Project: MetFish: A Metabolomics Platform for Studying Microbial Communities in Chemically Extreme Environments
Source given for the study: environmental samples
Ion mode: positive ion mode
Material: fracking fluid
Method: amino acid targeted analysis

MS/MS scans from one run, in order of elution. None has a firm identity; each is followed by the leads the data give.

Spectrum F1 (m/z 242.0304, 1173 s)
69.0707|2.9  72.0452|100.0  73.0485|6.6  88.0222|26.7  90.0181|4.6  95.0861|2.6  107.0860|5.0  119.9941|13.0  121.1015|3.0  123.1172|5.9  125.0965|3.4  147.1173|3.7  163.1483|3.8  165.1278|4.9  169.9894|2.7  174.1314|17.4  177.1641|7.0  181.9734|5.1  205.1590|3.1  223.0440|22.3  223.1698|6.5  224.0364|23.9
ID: Tentative formulas, best first: C10H12NO2S2+ (score 0.39, explains 40%). Small ions: 72.0452 C3H6NO+.

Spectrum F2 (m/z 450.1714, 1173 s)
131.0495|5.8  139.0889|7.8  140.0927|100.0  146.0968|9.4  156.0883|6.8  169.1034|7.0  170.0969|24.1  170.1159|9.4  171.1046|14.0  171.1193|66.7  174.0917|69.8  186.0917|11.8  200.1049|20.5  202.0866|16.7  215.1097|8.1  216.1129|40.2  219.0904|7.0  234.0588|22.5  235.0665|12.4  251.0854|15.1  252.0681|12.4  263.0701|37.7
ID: Small ions: 146.0968 C10H12N+.

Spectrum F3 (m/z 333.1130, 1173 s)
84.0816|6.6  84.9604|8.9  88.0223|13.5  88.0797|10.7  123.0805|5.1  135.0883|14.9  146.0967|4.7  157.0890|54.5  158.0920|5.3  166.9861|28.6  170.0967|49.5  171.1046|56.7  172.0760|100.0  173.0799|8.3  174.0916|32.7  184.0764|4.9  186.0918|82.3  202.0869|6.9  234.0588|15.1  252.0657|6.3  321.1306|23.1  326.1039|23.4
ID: Small ions: 84.0816 C5H10N+.

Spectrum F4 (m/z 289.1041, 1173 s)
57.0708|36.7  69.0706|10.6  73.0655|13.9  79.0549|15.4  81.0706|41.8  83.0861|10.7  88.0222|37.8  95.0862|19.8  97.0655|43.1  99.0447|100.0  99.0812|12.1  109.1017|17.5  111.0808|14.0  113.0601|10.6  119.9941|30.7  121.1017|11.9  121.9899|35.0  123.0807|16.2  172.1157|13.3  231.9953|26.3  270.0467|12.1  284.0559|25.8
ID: Tentative formulas, best first: C12H21N2O2S2+ (score 0.33, explains 80%). Small ions: 121.1017 C9H13+, 113.0601 C6H9O2+, 111.0808 C7H11O+, 109.1017 C8H13+, 99.0812 C6H11O+, 99.0447 C5H7O2+, 97.0655 C6H9O+, 95.0862 C7H11+, 83.0861 C6H11+, 81.0706 C6H9+, 79.0549 C6H7+, 73.0655 C4H9O+, 69.0706 C5H9+, 57.0708 C4H9+.

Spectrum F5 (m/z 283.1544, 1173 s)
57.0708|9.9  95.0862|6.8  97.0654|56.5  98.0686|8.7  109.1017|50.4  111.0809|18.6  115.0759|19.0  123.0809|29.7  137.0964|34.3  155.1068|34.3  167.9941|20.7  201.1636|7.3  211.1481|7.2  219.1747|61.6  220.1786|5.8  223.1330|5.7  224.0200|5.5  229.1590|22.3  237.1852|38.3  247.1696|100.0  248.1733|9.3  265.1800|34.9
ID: Ion formula C15H23O5+; adduct and structure open.

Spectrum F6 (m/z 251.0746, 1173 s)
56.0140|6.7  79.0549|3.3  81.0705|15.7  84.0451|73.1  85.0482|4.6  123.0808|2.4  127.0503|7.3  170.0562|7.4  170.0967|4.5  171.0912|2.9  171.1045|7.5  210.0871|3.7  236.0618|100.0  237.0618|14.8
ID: Small ions: 170.0562 C6H8N3O3+, 127.0503 C5H7N2O2+, 84.0451 C4H6NO+, 81.0705 C6H9+, 56.0140 C2H2NO+. Commonly read as 84.0451 (glutamate or glutamine fragment), though other structures fit.

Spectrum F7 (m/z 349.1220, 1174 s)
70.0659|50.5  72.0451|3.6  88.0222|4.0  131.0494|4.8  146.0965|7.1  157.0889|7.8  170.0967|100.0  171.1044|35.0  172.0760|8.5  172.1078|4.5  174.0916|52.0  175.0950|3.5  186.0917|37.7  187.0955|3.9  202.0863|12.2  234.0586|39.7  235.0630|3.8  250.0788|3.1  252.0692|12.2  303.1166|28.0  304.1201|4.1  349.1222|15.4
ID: Tentatively CN(C)c1cccc2c(S(=O)(=O)N3CCCC3C(=O)O)cccc12 or a related isomer (C17H20N2O4S, [M+H]+). Class: Naphthalenes.
Peak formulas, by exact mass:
349.1222 precursor
303.1166 C16H19N2O2S+ (CH2O2 lost)
252.0692 C12H14NO3S+ (C5H7NO lost)
234.0586 C12H12NO2S+
202.0863 C12H12NO2+
186.0917 C12H12NO+
172.0760 C11H10NO+
146.0965 C10H12N+
131.0494 C9H7O+
88.0222 C3H6NS+
70.0659 C4H8N+
Structure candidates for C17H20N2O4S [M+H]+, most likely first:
CN(C)c1cccc2c(S(=O)(=O)N3CCCC3C(=O)O)cccc12 36%
not listed 64%

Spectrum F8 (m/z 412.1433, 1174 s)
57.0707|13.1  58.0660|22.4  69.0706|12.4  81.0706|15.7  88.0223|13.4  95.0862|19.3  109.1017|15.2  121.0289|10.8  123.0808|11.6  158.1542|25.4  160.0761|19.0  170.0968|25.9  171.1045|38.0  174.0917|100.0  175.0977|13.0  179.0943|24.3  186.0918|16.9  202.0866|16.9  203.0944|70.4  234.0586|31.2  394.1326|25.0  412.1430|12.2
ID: Tentative formulas, best first: C19H26NO7S+ (score 0.88, explains 100%). If right, neutral C19H25NO7S, [M+H]+. If C19H26NO7S+: fragment formulas: 394.1326 C19H24NO6S+, 234.0586 C12H12NO2S+, 202.0866 C12H12NO2+, 186.0918 C12H12NO+, 160.0761 C10H10NO+, 158.1542 C9H20NO+, 123.0808 C8H11O+, 121.0289 C7H5O2+, 109.1017 C8H13+, 95.0862 C7H11+, 88.0223 C3H6NS+, 81.0706 C6H9+, 69.0706 C5H9+, 58.0660 C3H8N+, 57.0707 C4H9+.
